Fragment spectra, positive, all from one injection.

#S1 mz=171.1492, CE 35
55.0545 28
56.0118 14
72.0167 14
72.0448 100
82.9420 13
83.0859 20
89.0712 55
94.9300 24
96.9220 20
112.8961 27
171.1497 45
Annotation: [M+H]+ of C9H18N2O; best candidate, uncertain: 3-Cyclohexyl-1,1-dimethylurea, CN(C)C(=O)NC1CCCCC1. Estimated probability 0.60. Retention 744 s.
Peak formulas, by exact mass: m/z 171.1497 C9H19N2O+ precursor; m/z 89.0712 C3H9N2O+ (C6H10 lost); m/z 83.0859 C6H11+ (C3H8N2O lost); m/z 72.0448 C3H6NO+ (C6H13N lost); m/z 55.0545 C4H7+
Possible structures for C9H18N2O [M+H]+ (probability): 3-Cyclohexyl-1,1-dimethylurea, CN(C)C(=O)NC1CCCCC1 (0.60); N,N,4,4,6-pentamethyl-5,6-dihydro-1,3-oxazin-2-amine, CC1CC(C)(C)N=C(N(C)C)O1 (0.05); something else (0.35)

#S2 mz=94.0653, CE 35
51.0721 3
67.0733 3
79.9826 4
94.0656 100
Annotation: Best ion formula, uncertain: C6H8N+. Retention 757 s.

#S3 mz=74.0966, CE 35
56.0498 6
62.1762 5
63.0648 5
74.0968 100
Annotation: Ion formula C4H12N+; adduct and structure open. This scan alone may not settle the call. Retention 748 s.

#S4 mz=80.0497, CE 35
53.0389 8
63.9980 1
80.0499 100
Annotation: Ion formula C5H6N+; adduct and structure open. Possibly formed in the source. Estimated probability 0.98. Retention 745 s.
Peak formulas, by exact mass: m/z 80.0499 C5H6N+ precursor; m/z 53.0389 C4H5+ (HCN lost)

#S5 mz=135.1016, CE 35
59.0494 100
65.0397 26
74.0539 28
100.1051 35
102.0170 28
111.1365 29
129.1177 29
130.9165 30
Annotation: C6H15O3+; most likely C6H14O3 as [M+H]+. No structure assigned. Much of the strong signal is not assigned to this ion. Retention 747 s.

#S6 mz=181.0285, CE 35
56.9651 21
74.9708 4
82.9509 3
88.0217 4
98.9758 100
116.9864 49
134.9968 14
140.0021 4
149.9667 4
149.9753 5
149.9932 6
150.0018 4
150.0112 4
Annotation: Likely inorganic or metal-containing ion. Estimated probability 0.80. Retention 748 s.

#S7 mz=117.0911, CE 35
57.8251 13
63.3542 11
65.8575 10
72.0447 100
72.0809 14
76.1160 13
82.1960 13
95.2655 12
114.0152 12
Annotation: C6H13O2+; most likely C6H12O2 as [M+H]+. No structure assigned. Much of the strong signal is not assigned to this ion. Retention 744 s.

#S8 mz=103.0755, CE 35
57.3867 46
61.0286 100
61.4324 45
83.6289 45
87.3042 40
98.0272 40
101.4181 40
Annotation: Ion formula C5H11O2+; adduct and structure open. This scan alone may not settle the call. Much of the strong signal is not assigned to this ion. Retention 750 s.

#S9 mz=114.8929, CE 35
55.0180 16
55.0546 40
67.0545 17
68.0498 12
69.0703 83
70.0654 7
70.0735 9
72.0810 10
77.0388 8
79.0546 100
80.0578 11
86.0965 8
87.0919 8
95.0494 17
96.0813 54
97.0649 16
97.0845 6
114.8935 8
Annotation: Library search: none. No confident formula. The spectrum may be mixed. Retention 756 s.

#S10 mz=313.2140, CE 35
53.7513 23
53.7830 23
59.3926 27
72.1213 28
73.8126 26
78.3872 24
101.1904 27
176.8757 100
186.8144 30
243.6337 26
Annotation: Ion formula C16H34KO3+; adduct and structure open. This ion alone may not settle the call. Much of the strong signal is not assigned to this ion. Retention 753 s.

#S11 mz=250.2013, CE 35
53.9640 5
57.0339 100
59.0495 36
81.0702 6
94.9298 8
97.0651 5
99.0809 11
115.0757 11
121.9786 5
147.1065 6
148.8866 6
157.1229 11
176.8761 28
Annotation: Best ion formula, uncertain: C12H28NO4+. Estimated probability 0.67. Retention 749 s.
Peak formulas, by exact mass: m/z 157.1229 C9H17O2+ (C3H11NO2 lost); m/z 115.0757 C6H11O2+; m/z 99.0809 C6H11O+; m/z 97.0651 C6H9O+; m/z 81.0702 C6H9+; m/z 59.0495 C3H7O+; m/z 57.0339 C3H5O+
Possible structures for C12H24O4 [M+NH4]+ (probability): C=CCOCC(C)OCC(C)OCC(C)O (0.31); 2-[2-(2-prop-2-enoxypropoxy)propoxy]propan-1-ol, C=CCOC(C)COC(C)COC(C)CO (0.05); something else (0.64)

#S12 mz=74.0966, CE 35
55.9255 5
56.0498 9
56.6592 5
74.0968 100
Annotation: Ion formula C4H12N+; adduct and structure open. This scan alone may not settle the call. Retention 753 s.

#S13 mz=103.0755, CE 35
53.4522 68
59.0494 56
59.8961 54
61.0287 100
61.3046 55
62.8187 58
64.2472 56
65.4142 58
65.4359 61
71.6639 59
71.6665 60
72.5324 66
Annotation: Ion formula C5H11O2+; adduct and structure open. Possibly formed in the source. Much of the strong signal is not assigned to this ion. Retention 744 s.

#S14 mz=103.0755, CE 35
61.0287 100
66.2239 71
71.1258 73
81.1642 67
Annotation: Ion formula C5H11O2+; adduct and structure open. This scan alone may not settle the call. Much of the strong signal is not assigned to this ion. Retention 755 s.

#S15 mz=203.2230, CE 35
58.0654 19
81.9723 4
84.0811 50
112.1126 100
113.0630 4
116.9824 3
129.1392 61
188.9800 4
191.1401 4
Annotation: Best structure, with high confidence: Spermine, NCCCNCCCCNCCCN (C10H26N4, [M+H]+). Likely class: Organonitrogen compounds. Estimated probability 0.92. Retention 747 s.
Peak formulas, by exact mass: m/z 129.1392 C7H17N2+ (piece *CCCCNCCCN); m/z 84.0811 C5H10N+; m/z 58.0654 C3H8N+
Possible structures for C10H26N4 [M+H]+ (probability): Spermine, NCCCNCCCCNCCCN (0.92); something else (0.08)

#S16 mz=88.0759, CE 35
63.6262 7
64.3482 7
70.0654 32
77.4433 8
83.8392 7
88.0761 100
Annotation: C4H10NO+; most likely C4H9NO as [M+H]+. No structure assigned. This scan alone may not settle the call. Estimated probability 0.91. Retention 744 s.
Peak formulas, by exact mass: m/z 88.0761 C4H10NO+ precursor; m/z 70.0654 C4H8N+ (H2O lost)

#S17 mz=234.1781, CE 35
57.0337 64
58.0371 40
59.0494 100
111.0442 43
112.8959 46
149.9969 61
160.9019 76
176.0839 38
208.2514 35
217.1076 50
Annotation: Ion formula C12H25O4+; adduct and structure open. What was isolated is the M+1 isotope of that ion. Retention 755 s.

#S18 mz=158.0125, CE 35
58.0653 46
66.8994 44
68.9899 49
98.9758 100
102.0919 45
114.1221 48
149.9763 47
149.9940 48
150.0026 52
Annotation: Likely inorganic or metal-containing ion. This scan alone may not settle the call. Estimated probability 0.78. Retention 752 s.

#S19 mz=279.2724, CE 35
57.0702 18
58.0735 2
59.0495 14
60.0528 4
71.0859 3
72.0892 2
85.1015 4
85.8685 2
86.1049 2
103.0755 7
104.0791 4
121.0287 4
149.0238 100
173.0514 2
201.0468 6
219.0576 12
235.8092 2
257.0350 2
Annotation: Ion formula C15H36NO3+; adduct and structure open. What was isolated is the M+1 isotope of that ion. The spectrum may be mixed. Retention 744 s.

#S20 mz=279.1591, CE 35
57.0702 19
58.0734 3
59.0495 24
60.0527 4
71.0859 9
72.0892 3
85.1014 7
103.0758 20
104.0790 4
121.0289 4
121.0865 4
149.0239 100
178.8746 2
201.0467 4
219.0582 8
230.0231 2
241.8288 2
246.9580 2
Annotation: C16H23O4+; most likely C16H22O4 as [M+H]+. No structure assigned. Likely class: Benzene and substituted derivatives. Estimated probability 0.81. Retention 752 s.
Peak formulas, by exact mass: m/z 149.0239 C8H5O3+; m/z 121.0865 C5H13O3+; m/z 103.0758 C5H11O2+; m/z 85.1014 C6H13+; m/z 71.0859 C5H11+; m/z 59.0495 C3H7O+; m/z 57.0702 C4H9+
Possible structures for C16H22O4 [M+H]+ (probability): Dibutyl phthalate, CCCCOC(=O)c1ccccc1C(=O)OCCCC (0.30); Octyl hydrogen phthalate, CCCCCCCCOC(=O)c1ccccc1C(=O)O (0.10); Diisobutyl phthalate, CC(C)COC(=O)c1ccccc1C(=O)OCC(C)C (0.08); something else (0.52)

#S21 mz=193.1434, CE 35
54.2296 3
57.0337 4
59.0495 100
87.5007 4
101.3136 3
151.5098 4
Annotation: C9H21O4+; most likely C9H20O4 as [M+H]+. No structure assigned. Likely class: Organooxygen compounds. Estimated probability 0.97. Retention 752 s.
Peak formulas, by exact mass: m/z 59.0495 C3H7O+
Possible structures for C9H20O4 [M+H]+ (probability): 2-[2-(2-hydroxypropoxy)propoxy]propan-1-ol, CC(O)COC(C)COC(C)CO (0.19); 1-[2-(2-hydroxypropoxy)propoxy]propan-2-ol, CC(O)COCC(C)OCC(C)O (0.10); 3-[3-(3-hydroxypropoxy)propoxy]propan-1-ol, OCCCOCCCOCCCO (0.07); something else (0.64)

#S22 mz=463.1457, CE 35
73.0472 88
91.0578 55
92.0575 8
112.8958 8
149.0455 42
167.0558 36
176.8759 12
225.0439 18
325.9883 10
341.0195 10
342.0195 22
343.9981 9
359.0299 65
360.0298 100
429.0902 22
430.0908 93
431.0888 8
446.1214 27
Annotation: Likely siloxane background ion. Estimated probability 0.95. Retention 752 s.

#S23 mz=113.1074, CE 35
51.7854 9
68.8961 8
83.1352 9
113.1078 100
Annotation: Ion formula C6H13N2+; adduct and structure open. This scan alone may not settle the call. The spectrum may be mixed. Retention 755 s.

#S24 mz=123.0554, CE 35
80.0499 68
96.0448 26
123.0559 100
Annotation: Tentatively Nicotinamide, NC(=O)c1cccnc1 or a related isomer (C6H6N2O, [M+H]+). Likely class: Pyridines and derivatives. Estimated probability 0.57. Retention 746 s.
Peak formulas, by exact mass: m/z 123.0559 C6H7N2O+ precursor; m/z 96.0448 C5H6NO+ (HCN lost); m/z 80.0499 C5H6N+ (HNCO lost)
Possible structures for C6H6N2O [M+H]+ (probability): Nicotinamide, NC(=O)c1cccnc1 (0.44); Isonicotinamide, NC(=O)c1ccncc1 (0.08); something else (0.48)

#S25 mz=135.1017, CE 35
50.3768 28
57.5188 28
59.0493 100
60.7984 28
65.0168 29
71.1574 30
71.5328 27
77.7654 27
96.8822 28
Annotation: C6H15O3+; most likely C6H14O3 as [M+H]+. No structure assigned. Much of the strong signal is not assigned to this ion. Retention 752 s.

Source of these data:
Sample origin: Vibrio cholerae
Acquired on: Thermo Fusion Orbitrap
This injection: genotype: wild type; material: bacterial cells; method: hilic pos; strain: N16961 background; sample source: Bacterial origin
Study: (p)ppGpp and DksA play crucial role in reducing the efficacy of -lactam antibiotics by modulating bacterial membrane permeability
